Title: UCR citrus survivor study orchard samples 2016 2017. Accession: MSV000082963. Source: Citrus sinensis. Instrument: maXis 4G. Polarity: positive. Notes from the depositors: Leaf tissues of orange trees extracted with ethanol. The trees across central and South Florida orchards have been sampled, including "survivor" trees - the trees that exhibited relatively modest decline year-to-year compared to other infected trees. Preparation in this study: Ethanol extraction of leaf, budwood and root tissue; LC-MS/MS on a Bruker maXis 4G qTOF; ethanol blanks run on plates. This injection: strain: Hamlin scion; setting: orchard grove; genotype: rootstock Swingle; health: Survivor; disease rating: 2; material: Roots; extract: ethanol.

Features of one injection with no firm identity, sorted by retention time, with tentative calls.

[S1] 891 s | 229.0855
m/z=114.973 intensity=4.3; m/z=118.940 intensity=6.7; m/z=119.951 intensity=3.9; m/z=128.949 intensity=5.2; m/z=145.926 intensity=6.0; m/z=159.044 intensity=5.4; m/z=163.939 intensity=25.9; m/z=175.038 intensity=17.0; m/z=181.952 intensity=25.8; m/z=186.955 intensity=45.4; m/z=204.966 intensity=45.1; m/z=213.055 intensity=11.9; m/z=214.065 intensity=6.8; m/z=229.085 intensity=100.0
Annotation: C14H13O3+; most likely C14H12O3 as [M+H]+. No structure assigned. Much of the strong signal is not assigned to this ion.

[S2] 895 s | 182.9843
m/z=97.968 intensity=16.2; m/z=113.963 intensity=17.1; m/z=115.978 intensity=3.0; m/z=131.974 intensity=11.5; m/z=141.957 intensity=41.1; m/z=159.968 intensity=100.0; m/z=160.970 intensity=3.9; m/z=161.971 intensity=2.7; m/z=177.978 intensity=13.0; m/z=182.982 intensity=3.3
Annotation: Reads as inorganic or metal-containing ion. (p = 0.80)

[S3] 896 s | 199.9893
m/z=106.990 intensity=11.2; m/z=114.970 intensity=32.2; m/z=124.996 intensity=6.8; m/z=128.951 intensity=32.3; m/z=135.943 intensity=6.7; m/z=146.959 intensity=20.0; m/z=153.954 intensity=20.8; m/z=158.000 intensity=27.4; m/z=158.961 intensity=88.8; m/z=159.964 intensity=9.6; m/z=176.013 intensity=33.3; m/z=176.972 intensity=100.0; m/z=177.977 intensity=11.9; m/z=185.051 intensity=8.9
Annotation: Reads as inorganic or metal-containing ion. (p = 0.80)

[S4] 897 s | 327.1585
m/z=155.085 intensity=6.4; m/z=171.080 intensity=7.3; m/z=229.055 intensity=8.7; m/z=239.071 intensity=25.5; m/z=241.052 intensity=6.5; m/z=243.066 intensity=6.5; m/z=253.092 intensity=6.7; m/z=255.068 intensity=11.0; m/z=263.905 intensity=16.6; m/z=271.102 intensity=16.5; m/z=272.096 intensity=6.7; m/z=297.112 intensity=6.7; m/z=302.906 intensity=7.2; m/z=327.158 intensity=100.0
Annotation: C20H23O4+; most likely C20H22O4 as [M+H]+. No structure assigned.

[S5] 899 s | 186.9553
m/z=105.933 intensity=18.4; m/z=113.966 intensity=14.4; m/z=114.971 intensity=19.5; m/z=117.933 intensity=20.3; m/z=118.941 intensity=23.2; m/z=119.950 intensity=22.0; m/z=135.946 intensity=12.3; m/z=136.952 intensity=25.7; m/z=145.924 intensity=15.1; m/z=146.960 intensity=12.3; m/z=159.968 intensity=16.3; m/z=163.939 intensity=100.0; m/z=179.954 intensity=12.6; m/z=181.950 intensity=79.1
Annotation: Reads as inorganic or metal-containing ion. (p = 0.80)

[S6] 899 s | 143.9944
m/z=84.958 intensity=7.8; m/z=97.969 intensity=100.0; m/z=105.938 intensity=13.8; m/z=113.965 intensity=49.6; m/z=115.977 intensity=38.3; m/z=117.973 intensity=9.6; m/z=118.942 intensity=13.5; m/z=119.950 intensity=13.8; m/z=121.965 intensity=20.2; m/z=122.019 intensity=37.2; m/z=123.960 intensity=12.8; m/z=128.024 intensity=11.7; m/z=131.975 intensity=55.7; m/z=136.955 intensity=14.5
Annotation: Reads as inorganic or metal-containing ion. (p = 0.80)

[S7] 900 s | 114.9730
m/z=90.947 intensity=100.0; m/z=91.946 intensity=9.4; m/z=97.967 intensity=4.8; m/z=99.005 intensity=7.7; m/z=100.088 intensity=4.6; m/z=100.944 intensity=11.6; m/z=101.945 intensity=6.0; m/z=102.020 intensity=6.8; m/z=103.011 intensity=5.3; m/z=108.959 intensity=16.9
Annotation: Reads as inorganic or metal-containing ion. (p = 0.80)

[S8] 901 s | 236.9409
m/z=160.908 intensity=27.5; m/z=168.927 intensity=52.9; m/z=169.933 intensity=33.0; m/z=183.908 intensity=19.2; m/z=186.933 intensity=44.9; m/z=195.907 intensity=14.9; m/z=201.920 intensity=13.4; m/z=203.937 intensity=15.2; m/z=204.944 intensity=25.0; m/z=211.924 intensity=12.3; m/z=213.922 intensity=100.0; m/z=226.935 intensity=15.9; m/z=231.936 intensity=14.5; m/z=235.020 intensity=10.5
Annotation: Reads as inorganic or metal-containing ion. This scan alone may not settle the call. (p = 0.69)
